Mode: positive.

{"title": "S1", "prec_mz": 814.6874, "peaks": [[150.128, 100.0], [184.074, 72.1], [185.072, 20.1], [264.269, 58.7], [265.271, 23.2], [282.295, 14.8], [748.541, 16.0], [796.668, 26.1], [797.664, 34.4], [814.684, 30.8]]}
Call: Precursor loses H2O to 796.668. Small ions: 150.128 C10H16N+. Retention time: 13.6 min.

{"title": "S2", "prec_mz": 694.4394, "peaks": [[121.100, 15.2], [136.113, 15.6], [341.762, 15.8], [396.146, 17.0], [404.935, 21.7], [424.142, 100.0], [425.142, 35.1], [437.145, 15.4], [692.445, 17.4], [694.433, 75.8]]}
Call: Small ions: 136.113 C9H14N+. Retention time: 13.6 min.

{"title": "S3", "prec_mz": 828.6983, "peaks": [[150.126, 51.1, "C10H16N+"], [217.105, 20.9, "C10H17O5+"], [252.270, 36.0, "C17H34N+"], [264.268, 100.0, "C18H34N+"], [265.279, 27.8], [282.282, 24.3], [292.301, 20.9, "C20H38N+"], [648.628, 39.4, "C42H82NO3+"], [810.682, 56.5, "C48H92NO8+ (loss of H2O)"], [811.679, 28.2]]}
Call: Likely the lipid HexCer 42:1;O3 (C48H93NO9, [M+H]+). Confidence 0.75. Retention time: 13.7 min.

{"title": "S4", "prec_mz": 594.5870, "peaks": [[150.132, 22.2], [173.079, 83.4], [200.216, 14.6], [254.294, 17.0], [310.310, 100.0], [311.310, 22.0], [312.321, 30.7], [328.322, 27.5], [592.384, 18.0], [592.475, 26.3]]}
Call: Ion formula probably C38H76NO3+. A better scan would help confirm this. Much of the strong signal is not assigned to this ion. Retention time: 13.7 min.

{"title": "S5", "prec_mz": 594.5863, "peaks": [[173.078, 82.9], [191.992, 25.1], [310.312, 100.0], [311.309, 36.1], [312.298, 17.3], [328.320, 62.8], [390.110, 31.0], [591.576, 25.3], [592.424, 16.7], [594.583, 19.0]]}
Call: Ion formula probably C38H76NO3+. A better scan would help confirm this. Much of the strong signal is not assigned to this ion. Retention time: 13.7 min.

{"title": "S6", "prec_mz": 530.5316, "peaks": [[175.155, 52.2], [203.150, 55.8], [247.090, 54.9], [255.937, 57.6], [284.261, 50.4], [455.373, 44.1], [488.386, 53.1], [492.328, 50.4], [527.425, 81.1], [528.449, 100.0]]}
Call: Ion formula probably C34H69NNaO+. Another ion of the same compound would help confirm this. Much of the strong signal is not assigned to this ion. Retention time: 13.8 min.

{"title": "S7", "prec_mz": 738.5543, "peaks": [[150.128, 37.9, "C10H16N+"], [151.139, 5.8], [173.078, 15.4, "C6H14NaO4+"], [184.075, 7.0, "C12H10NO+"], [217.106, 5.7], [585.452, 9.3, "C37H61O5+"], [735.598, 8.2], [736.503, 6.4], [736.562, 7.5], [738.549, 100.0, "C40H77NNaO9+ precursor"]]}
Call: A weak lead: HexCer 34:1;O3, C40H77NO9, [M+Na]+. Another ion of the same compound would help confirm this. Confidence 0.67. Retention time: 13.8 min.

{"title": "S8", "prec_mz": 566.5541, "peaks": [[282.280, 100.0, "C18H36NO+"], [283.281, 35.1], [300.288, 47.9, "C18H38NO2+"], [301.290, 28.1, "C22H37+"], [310.311, 82.5, "C20H40NO+"], [311.310, 27.4], [328.320, 48.1, "C20H42NO2+"], [527.423, 11.4], [564.551, 23.6], [566.548, 55.6, "C36H72NO3+ precursor"]]}
Call: Ion formula probably C36H72NO3+. Confidence 0.73. Retention time: 13.9 min.

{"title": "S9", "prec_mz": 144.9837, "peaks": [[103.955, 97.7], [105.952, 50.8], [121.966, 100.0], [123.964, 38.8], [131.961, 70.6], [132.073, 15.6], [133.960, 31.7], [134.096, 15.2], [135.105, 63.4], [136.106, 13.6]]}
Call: Reads as inorganic or metal-containing ion. Confidence 0.80. Retention time: 14.0 min.

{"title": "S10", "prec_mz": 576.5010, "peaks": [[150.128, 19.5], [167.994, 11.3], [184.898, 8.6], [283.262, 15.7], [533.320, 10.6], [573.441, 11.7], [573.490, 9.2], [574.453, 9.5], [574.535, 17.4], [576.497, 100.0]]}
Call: Ion formula probably C34H67NNaO4+. Another ion of the same compound would help confirm this. Retention time: 14.0 min.

{"title": "S11", "prec_mz": 632.5640, "peaks": [[150.129, 5.5, "C10H16N+"], [310.311, 3.5, "C20H40NO+"], [321.243, 2.1], [323.258, 12.4], [324.258, 3.8], [362.930, 1.8], [629.456, 2.3], [630.468, 3.0], [630.550, 1.8], [632.560, 100.0, "C38H75NNaO4+ precursor"]]}
Call: Likely the lipid Cer 38:1;O3 (C38H75NO4, [M+Na]+). Another ion of the same compound would help confirm this. Confidence 0.82. Retention time: 14.2 min.

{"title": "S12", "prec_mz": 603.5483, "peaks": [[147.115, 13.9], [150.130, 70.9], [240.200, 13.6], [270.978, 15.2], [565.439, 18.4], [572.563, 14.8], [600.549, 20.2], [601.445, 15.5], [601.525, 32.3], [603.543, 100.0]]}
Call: Unassigned. Retention time: 14.3 min.

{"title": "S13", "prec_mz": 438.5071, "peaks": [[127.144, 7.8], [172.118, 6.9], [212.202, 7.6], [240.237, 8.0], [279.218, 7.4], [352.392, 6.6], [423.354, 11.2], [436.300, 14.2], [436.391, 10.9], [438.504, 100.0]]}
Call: Ion formula probably C30H64N+. A better scan would help confirm this. Retention time: 14.3 min.

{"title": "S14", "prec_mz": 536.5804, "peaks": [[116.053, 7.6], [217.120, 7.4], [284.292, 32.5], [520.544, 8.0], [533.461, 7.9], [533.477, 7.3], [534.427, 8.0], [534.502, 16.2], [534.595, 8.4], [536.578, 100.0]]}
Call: Ion formula probably C36H74NO+. A better scan would help confirm this. Retention time: 14.3 min.

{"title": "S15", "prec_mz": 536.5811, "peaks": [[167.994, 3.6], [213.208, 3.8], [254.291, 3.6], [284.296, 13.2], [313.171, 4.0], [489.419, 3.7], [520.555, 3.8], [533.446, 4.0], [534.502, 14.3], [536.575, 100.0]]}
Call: Ion formula probably C36H74NO+. A better scan would help confirm this. Retention time: 14.3 min.

{"title": "S16", "prec_mz": 672.6323, "peaks": [[136.110, 27.0], [150.128, 100.0, "C10H16N+"], [151.133, 15.9], [252.105, 11.2], [322.273, 10.7], [533.475, 11.0], [629.445, 16.2], [670.590, 19.6], [670.625, 24.9], [672.629, 44.9, "C42H83NNaO3+ precursor"]]}
Call: A weak lead: Cer 42:1;O2, C42H83NO3, [M+Na]+. Another ion of the same compound would help confirm this. Confidence 0.69. Retention time: 14.4 min.

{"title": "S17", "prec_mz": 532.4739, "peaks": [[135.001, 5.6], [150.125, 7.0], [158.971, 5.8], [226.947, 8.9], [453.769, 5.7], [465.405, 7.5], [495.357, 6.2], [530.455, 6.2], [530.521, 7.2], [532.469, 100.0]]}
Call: Ion formula probably C32H63NNaO3+. Another ion of the same compound would help confirm this. Retention time: 14.4 min.

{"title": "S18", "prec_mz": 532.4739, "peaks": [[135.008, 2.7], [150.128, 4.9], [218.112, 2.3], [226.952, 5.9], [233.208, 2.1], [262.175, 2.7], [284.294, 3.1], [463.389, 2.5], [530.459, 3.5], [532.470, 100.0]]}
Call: Ion formula probably C32H63NNaO3+. Another ion of the same compound would help confirm this. Retention time: 14.5 min.

{"title": "S19", "prec_mz": 726.5471, "peaks": [[150.129, 100.0, "C10H16N+"], [151.133, 25.3], [165.146, 17.6], [265.258, 21.2], [589.547, 42.9], [591.501, 20.8], [592.507, 22.5], [683.500, 28.1, "C37H73NaO7P+ (loss of C2H5N)"], [723.653, 22.7], [726.542, 89.1, "C39H78NNaO7P+ precursor"]]}
Call: Ion formula probably C39H78NNaO7P+. Class: Glycerophospholipids. Another ion of the same compound would help confirm this. Confidence 0.77. Retention time: 14.5 min.

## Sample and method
Source given for the study: mixed oral bacterial isolates
Mass spectrometer: maXis
Preparation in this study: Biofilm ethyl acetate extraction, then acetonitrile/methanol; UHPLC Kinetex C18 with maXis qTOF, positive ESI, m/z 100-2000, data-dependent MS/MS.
Material: biofilm extract
Data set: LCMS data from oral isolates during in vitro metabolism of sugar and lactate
Tags: oral bacteria
MassIVE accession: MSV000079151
